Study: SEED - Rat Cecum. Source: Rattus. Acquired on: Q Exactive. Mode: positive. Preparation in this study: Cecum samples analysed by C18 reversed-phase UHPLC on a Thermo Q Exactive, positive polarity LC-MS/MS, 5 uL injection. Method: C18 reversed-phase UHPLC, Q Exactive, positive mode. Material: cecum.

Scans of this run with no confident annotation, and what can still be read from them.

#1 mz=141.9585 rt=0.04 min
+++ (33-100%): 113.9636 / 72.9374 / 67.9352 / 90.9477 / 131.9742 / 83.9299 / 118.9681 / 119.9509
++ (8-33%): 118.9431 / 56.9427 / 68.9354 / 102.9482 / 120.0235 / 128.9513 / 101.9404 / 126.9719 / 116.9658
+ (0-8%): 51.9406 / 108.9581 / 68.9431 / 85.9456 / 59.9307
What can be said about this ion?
Likely inorganic or metal-containing ion.

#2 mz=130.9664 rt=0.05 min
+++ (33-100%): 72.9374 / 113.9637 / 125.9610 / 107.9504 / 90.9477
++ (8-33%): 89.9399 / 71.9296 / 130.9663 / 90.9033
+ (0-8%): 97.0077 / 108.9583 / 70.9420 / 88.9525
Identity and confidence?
Likely inorganic or metal-containing ion.

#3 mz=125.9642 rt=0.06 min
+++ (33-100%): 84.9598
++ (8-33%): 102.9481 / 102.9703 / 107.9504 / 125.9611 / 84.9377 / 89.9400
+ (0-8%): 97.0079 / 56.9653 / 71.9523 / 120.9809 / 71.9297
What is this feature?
Likely inorganic or metal-containing ion.

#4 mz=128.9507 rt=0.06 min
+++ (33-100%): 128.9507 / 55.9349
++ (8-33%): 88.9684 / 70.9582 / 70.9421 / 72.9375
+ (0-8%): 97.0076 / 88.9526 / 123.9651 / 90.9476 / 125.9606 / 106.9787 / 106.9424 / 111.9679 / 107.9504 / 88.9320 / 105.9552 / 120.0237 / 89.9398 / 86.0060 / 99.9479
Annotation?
Likely inorganic or metal-containing ion.

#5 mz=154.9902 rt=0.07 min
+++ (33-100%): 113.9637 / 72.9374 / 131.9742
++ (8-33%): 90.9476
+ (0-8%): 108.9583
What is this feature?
Likely inorganic or metal-containing ion.

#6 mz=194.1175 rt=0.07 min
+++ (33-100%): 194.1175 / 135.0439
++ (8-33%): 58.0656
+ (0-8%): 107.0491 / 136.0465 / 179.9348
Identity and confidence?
[M]+ of C11H16NO2; best candidate, uncertain: (4-carboxyphenyl)methyl-trimethylazanium, C[N+](C)(C)Cc1ccc(C(=O)O)cc1.
Assigned peaks: 58.0656 = C3H8N+; 135.0439 = C8H7O2+ (C3H9N lost); 194.1175 = precursor
Ranked candidates for C11H16NO2 [M]+: (4-carboxyphenyl)methyl-trimethylazanium, C[N+](C)(C)Cc1ccc(C(=O)O)cc1 0.58; (3-carboxyphenyl)methyl-trimethylazanium, C[N+](C)(C)Cc1cccc(C(=O)O)c1 0.06; not listed 0.36

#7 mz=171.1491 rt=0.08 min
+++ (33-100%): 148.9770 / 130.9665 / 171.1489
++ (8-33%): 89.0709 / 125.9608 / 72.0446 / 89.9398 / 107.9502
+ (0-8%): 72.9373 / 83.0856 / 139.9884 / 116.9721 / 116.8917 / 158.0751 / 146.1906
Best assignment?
Tentative composition C9H19N2O+. Some main peaks are unassigned, so the spectrum may be mixed.

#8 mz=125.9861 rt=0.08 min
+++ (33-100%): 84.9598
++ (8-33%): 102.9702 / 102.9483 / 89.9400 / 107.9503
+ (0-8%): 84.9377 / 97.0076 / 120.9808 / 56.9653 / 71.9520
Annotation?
Likely inorganic or metal-containing ion.

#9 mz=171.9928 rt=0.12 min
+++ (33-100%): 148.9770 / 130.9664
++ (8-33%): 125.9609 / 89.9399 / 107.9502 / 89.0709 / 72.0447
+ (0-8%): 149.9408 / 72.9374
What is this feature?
Likely inorganic or metal-containing ion.

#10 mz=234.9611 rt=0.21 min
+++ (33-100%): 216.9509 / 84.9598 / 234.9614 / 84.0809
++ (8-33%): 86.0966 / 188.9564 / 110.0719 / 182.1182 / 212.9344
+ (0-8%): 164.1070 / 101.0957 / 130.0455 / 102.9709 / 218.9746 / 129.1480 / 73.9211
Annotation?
Likely inorganic or metal-containing ion. This scan alone may not settle the call.

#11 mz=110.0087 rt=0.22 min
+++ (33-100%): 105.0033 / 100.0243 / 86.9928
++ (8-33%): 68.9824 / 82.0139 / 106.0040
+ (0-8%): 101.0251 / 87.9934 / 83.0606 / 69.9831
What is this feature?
Likely magnesium adduct ion: MgC3H4NO2+.

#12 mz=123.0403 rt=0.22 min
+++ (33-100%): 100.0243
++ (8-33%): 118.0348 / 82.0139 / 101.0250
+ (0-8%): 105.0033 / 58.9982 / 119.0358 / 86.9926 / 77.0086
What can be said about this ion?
Likely magnesium adduct ion: MgC4H7N2O+.

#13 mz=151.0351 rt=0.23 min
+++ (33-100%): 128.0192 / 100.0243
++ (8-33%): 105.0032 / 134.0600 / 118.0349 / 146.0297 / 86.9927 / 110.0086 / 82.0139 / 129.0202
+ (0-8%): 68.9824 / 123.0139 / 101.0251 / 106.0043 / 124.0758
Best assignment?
Likely magnesium adduct ion: MgC5H7N2O2+.

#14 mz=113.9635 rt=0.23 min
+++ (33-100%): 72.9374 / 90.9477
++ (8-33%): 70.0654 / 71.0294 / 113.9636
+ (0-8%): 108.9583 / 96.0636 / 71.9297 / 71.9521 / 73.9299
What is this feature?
Likely iron adduct ion: FeC2H4NO+.

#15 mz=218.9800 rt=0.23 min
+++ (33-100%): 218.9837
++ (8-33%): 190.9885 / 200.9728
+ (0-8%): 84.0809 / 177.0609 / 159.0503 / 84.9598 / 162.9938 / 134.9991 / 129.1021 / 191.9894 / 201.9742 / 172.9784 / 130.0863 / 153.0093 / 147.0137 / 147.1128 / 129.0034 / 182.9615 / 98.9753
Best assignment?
Likely inorganic or metal-containing ion. This scan alone may not settle the call.

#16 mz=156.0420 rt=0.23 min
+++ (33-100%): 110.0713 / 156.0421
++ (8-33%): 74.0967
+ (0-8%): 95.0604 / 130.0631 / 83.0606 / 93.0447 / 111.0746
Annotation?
Likely inorganic or metal-containing ion. This scan alone may not settle the call.

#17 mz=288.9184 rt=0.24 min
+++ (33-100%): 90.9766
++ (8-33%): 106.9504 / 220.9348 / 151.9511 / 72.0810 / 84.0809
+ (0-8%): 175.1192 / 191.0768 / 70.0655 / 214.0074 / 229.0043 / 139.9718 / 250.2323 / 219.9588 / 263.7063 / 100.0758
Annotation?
Likely inorganic or metal-containing ion.

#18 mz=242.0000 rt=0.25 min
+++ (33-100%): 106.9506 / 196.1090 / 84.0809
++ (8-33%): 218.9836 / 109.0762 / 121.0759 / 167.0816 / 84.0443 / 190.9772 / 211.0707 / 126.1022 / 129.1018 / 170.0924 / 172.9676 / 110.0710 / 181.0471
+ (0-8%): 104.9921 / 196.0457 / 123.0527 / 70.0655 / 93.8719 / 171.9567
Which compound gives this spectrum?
Likely inorganic or metal-containing ion. This scan alone may not settle the call.

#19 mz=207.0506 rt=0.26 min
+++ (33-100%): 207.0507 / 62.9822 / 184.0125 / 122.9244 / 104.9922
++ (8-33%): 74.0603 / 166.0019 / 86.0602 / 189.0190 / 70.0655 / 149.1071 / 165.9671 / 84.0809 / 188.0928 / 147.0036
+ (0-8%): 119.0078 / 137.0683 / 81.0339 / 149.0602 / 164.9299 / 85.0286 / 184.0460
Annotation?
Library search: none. No formula scored well. Low-mass fragments fit 86.0602 C4H8NO+, 85.0286 C4H5O2+.

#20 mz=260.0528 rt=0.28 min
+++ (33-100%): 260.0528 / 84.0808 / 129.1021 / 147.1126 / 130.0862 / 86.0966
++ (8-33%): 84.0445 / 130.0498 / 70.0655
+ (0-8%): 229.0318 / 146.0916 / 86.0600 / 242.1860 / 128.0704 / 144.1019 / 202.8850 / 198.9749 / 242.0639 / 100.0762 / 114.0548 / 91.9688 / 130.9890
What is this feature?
Tentative composition C11H11NNaO5+. Another ion of the same compound would help confirm this.

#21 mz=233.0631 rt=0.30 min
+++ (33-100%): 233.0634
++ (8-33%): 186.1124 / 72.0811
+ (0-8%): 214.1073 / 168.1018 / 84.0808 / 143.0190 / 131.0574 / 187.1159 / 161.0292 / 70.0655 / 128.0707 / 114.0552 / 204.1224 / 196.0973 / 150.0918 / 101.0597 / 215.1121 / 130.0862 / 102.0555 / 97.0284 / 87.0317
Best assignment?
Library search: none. No formula scored well. Low-mass fragments fit 128.0707 C6H10NO2+, 114.0552 C5H8NO2+, 101.0597 C5H9O2+, 97.0284 C5H5O2+, 70.0655 C4H8N+.

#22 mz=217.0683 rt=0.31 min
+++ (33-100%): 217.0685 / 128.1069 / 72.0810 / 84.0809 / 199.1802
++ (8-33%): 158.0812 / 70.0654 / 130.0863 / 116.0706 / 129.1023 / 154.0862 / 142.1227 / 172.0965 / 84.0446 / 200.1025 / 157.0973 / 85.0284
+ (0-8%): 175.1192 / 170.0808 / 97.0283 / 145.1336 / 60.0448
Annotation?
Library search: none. No formula scored well. Low-mass fragments fit 84.0446 C4H6NO+, 70.0654 C4H8N+, 60.0448 C2H6NO+.
